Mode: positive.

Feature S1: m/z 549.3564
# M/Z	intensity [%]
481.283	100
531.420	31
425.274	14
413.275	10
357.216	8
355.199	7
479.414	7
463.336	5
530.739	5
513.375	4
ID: Ion formula probably C36H45N4O+. A better scan would help confirm this. Some main peaks are unassigned, so the spectrum may be mixed. Elutes at 8.7 min.

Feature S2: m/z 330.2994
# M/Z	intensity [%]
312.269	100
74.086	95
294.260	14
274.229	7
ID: Ion formula probably C19H40NO3+. Some main peaks are unassigned, so the spectrum may be mixed. Elutes at 9.1 min.

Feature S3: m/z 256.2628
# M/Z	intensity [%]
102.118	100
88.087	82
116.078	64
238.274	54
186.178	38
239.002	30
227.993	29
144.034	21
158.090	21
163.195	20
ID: Ion formula probably C16H34NO+. Some main peaks are unassigned, so the spectrum may be mixed. Elutes at 9.5 min.

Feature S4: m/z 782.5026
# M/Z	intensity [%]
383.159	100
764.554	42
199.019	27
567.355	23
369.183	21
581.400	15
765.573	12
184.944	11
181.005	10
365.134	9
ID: Composition C42H72NO12+; not identified further. A better scan would help confirm this. Elutes at 9.6 min.

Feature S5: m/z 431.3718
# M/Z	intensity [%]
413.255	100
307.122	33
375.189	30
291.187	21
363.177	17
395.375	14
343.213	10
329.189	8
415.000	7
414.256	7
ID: Ion formula probably C25H51O5+. Another ion of the same compound would help confirm this. Some main peaks are unassigned, so the spectrum may be mixed. Elutes at 9.0 min.

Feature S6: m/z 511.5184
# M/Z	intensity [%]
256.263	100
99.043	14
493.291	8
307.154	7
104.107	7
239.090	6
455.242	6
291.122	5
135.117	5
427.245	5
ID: Fragment formulas: 256.263 C16H34NO+, 99.043 C5H7O2+. Ion formula probably C32H67N2O2+. Elutes at 9.5 min.

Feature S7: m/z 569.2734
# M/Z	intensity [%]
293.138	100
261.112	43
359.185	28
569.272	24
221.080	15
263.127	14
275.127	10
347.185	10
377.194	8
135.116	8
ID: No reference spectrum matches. Tentative formulas, best first: C32H41O9+, score 0.72. Top candidate: [M+H]+ of C32H40O9. Under C32H41O9+: fragments: 359.185 C21H27O5+, 293.138 C16H21O5+, 261.112 C15H17O4+. Elutes at 8.7 min.

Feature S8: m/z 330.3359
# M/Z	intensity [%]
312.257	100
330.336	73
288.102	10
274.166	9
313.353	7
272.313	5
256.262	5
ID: Ion formula probably C20H44NO2+. Some main peaks are unassigned, so the spectrum may be mixed. Elutes at 9.2 min.

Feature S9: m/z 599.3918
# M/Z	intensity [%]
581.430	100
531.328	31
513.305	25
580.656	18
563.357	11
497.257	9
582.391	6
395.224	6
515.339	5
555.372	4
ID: Ion formula probably C36H55O7+. A better scan would help confirm this. Some main peaks are unassigned, so the spectrum may be mixed. Elutes at 9.3 min.

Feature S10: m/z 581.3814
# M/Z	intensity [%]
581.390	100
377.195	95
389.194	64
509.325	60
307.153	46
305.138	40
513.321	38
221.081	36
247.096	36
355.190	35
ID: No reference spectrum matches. Tentative formulas, best first: C36H53O6+, score 0.82. Under C36H53O6+: fragment formulas: 389.194 C22H29O6+, 377.195 C21H29O6+. Mass differences fit C5H8 to 513.321. Elutes at 8.8 min.

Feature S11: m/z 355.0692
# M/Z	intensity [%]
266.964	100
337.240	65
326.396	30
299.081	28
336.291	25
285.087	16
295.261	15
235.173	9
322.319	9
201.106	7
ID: Likely siloxane background ion. A better scan would help confirm this. Elutes at 9.7 min.

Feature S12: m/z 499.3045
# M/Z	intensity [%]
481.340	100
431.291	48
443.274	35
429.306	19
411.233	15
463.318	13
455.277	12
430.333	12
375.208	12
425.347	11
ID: Ion formula probably C30H43O6+. A better scan would help confirm this. Some main peaks are unassigned, so the spectrum may be mixed. Elutes at 8.8 min.

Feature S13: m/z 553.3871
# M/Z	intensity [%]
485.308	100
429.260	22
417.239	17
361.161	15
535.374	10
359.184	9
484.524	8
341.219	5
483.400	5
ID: Composition C35H53O5+; not identified further. A better scan would help confirm this. Some main peaks are unassigned, so the spectrum may be mixed. Elutes at 8.9 min.

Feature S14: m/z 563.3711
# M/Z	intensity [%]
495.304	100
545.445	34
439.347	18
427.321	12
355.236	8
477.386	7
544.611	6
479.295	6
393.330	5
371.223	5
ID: Ion formula probably C36H51O5+. Another ion of the same compound would help confirm this. Some main peaks are unassigned, so the spectrum may be mixed. Elutes at 9.3 min.

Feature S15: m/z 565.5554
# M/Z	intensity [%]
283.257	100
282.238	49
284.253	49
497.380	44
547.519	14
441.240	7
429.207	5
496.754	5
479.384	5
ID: Ion formula probably C36H71N2O2+. The selected precursor is its M+2 isotope peak. Elutes at 9.8 min.

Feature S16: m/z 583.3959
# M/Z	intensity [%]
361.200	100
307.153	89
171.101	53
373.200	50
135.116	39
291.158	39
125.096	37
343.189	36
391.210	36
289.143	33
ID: Fragments: 373.200 C22H29O5+, 361.200 C21H29O5+, 307.153 C17H23O5+, 171.101 C9H15O3+. Ion formula probably C36H55O6+. Elutes at 9.4 min.

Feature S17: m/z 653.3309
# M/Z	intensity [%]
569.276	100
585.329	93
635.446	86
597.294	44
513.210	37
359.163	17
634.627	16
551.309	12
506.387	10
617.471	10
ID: Ion formula probably C33H50N4NaO6S+. A better scan would help confirm this. Elutes at 8.7 min.

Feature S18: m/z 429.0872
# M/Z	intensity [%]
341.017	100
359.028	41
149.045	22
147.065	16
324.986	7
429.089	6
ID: Likely siloxane background ion. Elutes at 9.6 min.

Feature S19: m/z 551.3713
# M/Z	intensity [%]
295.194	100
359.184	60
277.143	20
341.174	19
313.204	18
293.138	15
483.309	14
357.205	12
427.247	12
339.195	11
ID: Peaks explained: 359.184 C21H27O5+, 341.174 C21H25O4+, 293.138 C16H21O5+, 277.143 C16H21O4+. Ion formula probably C35H51O5+. Elutes at 9.3 min.
Candidates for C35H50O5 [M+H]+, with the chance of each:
28% CC(C)=CCCC(C)=CCC12CC3C(C4OC4(C)C)C(CC=C(C)C)(C1=O)C(=O)C(C(=O)C(C)C)(C2=O)C3(C)C
72% other

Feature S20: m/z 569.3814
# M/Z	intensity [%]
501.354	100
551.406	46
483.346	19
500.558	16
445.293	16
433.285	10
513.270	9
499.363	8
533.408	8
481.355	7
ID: C35H53O6+; most likely C35H52O6 as [M+H]+. No structure assigned. A better scan would help confirm this. Elutes at 9.4 min.

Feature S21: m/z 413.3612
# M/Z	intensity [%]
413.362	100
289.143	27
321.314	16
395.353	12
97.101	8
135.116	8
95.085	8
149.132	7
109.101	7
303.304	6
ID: Fragments: 321.314 C22H41O+, 135.116 C10H15+, 97.101 C7H13+. Composition C25H49O4+; not identified further. Elutes at 9.2 min.

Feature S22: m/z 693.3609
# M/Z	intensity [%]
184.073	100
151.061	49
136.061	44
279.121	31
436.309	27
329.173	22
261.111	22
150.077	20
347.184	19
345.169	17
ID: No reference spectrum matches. Formula: undetermined. Low-mass fragments fit 151.061 C6H7N4O+, 150.077 C6H8N5+, 136.061 C5H6N5+. Commonly read as 136.061 (protonated adenine), though other structures fit. Elutes at 9.2 min.

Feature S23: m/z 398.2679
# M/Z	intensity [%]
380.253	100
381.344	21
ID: Composition C25H36NO3+; not identified further. A better scan would help confirm this. Elutes at 9.8 min.

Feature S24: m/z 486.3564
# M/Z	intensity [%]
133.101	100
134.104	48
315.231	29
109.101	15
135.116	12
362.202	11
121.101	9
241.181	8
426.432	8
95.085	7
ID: Fragments: 315.231 C21H31O2+, 133.101 C10H13+, 109.101 C8H13+. C30H48NO4+; most likely C30H44O4 as [M+NH4]+. No structure assigned. Elutes at 8.9 min.

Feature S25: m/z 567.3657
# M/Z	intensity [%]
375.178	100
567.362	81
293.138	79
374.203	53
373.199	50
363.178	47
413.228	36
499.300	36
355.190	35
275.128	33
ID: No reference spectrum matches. Formula: undetermined. Elutes at 9.1 min.

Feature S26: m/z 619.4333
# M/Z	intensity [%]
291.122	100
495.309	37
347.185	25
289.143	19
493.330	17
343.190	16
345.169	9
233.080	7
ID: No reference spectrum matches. Tentative formulas, best first: C40H59O5+, score 0.77. Top candidate: [M+H]+ of C40H58O5. Under C40H59O5+: fragments: 495.309 C31H43O5+, 347.185 C20H27O5+, 291.122 C16H19O5+. Elutes at 9.5 min.

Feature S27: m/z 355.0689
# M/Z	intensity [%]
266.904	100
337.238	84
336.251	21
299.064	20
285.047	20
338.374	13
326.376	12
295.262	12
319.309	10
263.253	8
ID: Likely siloxane background ion. A better scan would help confirm this. Elutes at 9.0 min.

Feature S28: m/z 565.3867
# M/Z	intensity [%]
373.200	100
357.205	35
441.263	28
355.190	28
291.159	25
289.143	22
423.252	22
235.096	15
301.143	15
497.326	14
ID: Fragment formulas: 373.200 C22H29O5+, 357.205 C22H29O4+. Ion formula probably C36H53O5+. Elutes at 9.3 min.

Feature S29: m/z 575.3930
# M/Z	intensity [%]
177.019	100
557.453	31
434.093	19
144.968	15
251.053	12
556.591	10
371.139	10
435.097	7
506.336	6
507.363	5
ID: Ion formula probably C34H55O7+. A better scan would help confirm this. Elutes at 9.8 min.

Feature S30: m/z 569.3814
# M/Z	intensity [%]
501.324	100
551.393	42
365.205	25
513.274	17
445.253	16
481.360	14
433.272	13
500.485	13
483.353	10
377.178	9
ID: Composition C35H53O6+; not identified further. A better scan would help confirm this. Some main peaks are unassigned, so the spectrum may be mixed. Elutes at 8.9 min.

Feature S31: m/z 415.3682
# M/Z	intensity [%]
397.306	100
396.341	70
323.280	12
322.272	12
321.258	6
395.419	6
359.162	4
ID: Ion formula probably C25H49O4+. The selected precursor is its M+2 isotope peak. Elutes at 9.0 min.

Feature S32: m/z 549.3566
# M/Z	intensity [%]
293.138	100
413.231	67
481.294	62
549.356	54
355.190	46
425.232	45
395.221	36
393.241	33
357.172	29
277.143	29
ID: Ion formula probably C36H45N4O+. A better scan would help confirm this. Elutes at 9.1 min.

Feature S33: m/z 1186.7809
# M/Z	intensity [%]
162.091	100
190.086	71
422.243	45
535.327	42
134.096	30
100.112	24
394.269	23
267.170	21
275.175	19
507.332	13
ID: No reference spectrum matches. Formula: undetermined. Low-mass fragments fit 134.096 C9H12N+, 100.112 C6H14N+. Elutes at 9.5 min.

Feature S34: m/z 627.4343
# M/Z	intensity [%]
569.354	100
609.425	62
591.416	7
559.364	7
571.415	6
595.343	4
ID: Main product ions: 609.425 C37H57N2O5+, 591.416 C37H55N2O4+. Ion formula probably C37H59N2O6+. Elutes at 9.1 min.

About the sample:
Source given for the study: soil microbial community
MS platform: LTQ Orbitrap Velos Pro
Preparation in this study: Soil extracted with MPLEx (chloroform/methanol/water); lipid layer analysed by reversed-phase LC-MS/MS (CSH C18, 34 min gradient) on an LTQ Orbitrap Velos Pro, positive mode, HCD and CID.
This injection: method: LC-MS/MS positive mode, reversed-phase lipidomics; time: 180 min after wet-up; material: arid grassland soil; treatment: rewetting with water to 19% gravimetric water
Study: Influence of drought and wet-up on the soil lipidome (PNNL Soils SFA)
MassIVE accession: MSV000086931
